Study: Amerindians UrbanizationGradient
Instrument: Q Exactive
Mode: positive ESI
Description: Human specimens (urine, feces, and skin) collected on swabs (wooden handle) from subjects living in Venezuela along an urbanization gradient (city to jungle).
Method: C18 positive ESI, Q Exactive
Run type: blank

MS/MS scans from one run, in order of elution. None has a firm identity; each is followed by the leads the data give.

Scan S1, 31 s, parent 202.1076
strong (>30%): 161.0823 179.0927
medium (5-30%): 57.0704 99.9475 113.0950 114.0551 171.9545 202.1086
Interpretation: Composition C10H12N5+; not identified further. Much of the strong signal is not assigned to this ion.

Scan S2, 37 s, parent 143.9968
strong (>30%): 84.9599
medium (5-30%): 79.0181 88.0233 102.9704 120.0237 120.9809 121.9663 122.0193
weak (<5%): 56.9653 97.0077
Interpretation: Reads as inorganic or metal-containing ion. (p = 0.80)

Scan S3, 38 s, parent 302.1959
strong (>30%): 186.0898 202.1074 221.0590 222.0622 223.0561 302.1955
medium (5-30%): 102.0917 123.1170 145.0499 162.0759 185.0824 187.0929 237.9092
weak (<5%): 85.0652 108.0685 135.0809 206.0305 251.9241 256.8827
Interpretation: Composition C15H28NO5+; not identified further. This scan alone may not settle the call.
